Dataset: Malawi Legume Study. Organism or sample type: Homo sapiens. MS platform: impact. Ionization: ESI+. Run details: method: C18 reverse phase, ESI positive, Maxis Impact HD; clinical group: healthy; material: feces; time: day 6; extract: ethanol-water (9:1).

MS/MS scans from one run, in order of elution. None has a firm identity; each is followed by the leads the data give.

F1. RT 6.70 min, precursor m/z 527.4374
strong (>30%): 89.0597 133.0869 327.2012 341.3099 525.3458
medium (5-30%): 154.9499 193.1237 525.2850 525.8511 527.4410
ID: By mass alone: 89.0597 C4H9O2+. Often a marker: 89.0597 (polyethylene glycol unit); isomers are possible.

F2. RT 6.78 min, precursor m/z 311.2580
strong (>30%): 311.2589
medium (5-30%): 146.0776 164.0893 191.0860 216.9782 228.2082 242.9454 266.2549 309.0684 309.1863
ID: Tentative composition C19H35O3+. This scan alone may not settle the call.

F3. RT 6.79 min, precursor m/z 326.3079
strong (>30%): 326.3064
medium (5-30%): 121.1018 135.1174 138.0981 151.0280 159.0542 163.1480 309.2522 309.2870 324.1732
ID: Tentative composition C20H40NO2+. This scan alone may not settle the call.

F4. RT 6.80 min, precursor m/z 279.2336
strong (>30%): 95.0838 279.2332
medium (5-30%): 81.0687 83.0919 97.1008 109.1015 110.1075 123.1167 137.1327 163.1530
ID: Composition C18H31O2+; not identified further.

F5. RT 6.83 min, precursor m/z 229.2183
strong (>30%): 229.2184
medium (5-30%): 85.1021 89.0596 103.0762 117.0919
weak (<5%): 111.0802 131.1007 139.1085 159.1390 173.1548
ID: Losses from the precursor: C4H8 to 173.1548. By mass alone: 173.1548 C10H21O2+, 159.1390 C9H19O2+, 117.0919 C6H13O2+, 103.0762 C5H11O2+, 85.1021 C6H13+.

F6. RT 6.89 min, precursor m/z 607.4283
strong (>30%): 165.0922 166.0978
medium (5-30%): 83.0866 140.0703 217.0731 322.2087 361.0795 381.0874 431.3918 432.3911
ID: By mass alone: 83.0866 C6H11+.

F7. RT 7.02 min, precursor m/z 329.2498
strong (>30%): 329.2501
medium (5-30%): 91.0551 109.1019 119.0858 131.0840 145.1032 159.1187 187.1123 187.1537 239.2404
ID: Tentative composition C22H33O2+.

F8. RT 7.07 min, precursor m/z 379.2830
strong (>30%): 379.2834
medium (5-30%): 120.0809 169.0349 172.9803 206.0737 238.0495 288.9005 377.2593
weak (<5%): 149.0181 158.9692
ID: By mass alone: 120.0809 C8H10N+. Often a marker: 120.0809 (phenylalanine immonium); isomers are possible.

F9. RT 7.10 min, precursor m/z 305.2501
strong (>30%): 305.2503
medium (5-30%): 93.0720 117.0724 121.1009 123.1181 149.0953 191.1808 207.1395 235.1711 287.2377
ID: Composition C20H33O2+; not identified further.

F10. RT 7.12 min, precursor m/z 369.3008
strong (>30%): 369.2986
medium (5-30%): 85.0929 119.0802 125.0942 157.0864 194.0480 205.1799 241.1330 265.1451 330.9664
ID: Tentative composition C22H41O4+. This scan alone may not settle the call.

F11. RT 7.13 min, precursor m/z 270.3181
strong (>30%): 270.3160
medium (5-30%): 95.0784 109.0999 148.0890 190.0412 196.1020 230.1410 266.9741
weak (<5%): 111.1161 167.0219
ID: Composition C18H40N+; not identified further. This scan alone may not settle the call.

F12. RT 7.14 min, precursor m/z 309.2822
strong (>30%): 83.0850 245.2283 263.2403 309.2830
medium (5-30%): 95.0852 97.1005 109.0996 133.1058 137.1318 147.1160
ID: Losses from the precursor: C2H6O to 263.2403. By mass alone: 97.1005 C7H13+, 95.0852 C7H11+, 83.0850 C6H11+.

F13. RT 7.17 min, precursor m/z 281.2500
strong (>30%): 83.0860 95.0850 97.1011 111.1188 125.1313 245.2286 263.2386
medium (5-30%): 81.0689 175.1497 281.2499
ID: Composition C18H33O2+; not identified further. This scan alone may not settle the call.
Annotated peaks: 281.2499 precursor | 263.2386 C18H31O+ loss of H2O | 125.1313 C9H17+ | 97.1011 C7H13+ | 95.0850 C7H11+ | 83.0860 C6H11+ | 81.0689 C6H9+

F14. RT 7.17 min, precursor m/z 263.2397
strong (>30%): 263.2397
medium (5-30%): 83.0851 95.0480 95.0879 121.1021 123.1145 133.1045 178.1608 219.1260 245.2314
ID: By mass alone: 121.1021 C9H13+.

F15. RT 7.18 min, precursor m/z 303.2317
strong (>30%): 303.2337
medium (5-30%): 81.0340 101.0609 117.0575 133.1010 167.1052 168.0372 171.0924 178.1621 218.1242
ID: Tentative composition C20H31O2+. This scan alone may not settle the call.

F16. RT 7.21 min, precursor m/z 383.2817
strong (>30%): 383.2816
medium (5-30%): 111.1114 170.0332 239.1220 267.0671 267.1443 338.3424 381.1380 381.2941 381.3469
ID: Tentative composition C22H39O5+. This scan alone may not settle the call.

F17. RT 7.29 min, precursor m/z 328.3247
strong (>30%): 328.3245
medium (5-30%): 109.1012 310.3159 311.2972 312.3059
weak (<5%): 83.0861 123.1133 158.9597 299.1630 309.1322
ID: Losses from the precursor: NH3 to 311.2972, H2O to 310.3159. By mass alone: 109.1012 C8H13+, 83.0861 C6H11+.

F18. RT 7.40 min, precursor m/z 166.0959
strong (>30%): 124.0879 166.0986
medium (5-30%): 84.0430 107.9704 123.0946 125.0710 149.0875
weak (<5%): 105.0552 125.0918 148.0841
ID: By mass alone: 105.0552 C4H9O3+.

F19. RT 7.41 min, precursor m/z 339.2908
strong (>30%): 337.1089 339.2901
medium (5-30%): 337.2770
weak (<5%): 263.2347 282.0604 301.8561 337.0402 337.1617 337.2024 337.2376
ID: Tentative composition C21H39O3+. This scan alone may not settle the call.

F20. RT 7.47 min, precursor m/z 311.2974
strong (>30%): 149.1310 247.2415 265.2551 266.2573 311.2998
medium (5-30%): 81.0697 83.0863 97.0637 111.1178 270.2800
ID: Losses from the precursor: C2H6O to 265.2551. By mass alone: 111.1178 C8H15+, 83.0863 C6H11+, 81.0697 C6H9+.

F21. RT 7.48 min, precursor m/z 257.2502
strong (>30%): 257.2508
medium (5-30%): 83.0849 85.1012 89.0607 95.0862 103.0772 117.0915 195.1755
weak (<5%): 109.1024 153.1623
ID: By mass alone: 89.0607 C4H9O2+. Often a marker: 89.0607 (polyethylene glycol unit); isomers are possible.

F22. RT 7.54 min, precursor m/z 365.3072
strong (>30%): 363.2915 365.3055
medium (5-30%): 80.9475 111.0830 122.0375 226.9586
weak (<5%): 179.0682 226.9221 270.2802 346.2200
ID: Tentative composition C23H41O3+. This scan alone may not settle the call.

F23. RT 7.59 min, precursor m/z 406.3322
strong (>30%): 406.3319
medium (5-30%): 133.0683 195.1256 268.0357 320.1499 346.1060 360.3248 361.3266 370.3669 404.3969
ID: Tentative composition C25H44NO3+.

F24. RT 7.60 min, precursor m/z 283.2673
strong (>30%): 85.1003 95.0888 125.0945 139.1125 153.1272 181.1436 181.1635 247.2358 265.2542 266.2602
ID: Unknown.

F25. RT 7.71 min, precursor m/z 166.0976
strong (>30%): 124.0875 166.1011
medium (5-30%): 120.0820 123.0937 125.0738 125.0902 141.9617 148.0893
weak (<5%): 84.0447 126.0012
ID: Losses from the precursor: C2H2O to 124.0875. Tentative formulas, best first: C8H12N3O+ 0.56. Top candidate: [M+H]+ of C8H11N3O. If C8H12N3O+: peaks explained: 124.0875 C6H10N3+, 84.0447 C4H6NO+.

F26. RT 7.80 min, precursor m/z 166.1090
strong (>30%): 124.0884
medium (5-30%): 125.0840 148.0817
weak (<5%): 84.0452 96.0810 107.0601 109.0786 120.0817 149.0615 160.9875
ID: Tentative composition C7H12N5+. This ion alone may not settle the call.

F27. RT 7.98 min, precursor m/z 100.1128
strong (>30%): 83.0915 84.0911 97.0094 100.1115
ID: Composition C6H14N+; not identified further. Much of the strong signal is not assigned to this ion.

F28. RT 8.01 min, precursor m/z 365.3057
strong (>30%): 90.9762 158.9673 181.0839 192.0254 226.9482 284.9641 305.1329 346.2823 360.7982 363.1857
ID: Tentative composition C21H42NaO3+. This ion alone may not settle the call.

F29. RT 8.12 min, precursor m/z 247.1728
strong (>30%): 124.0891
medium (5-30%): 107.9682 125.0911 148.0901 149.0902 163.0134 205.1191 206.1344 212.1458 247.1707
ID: Possibly a dimer of the ion at 124.0891. Tentative formulas, best first: C13H27O2S+ 0.19.

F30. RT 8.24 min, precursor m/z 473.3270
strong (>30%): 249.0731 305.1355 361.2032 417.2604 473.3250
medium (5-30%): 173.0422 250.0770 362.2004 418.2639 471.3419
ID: Tentatively CC(C=O)=CC=COC(=O)CC(C)C1CCC2C3C(O)CC4CC(O)CCC4(C)C3CCC12C or a related isomer (C29H44O5, [M+H]+).
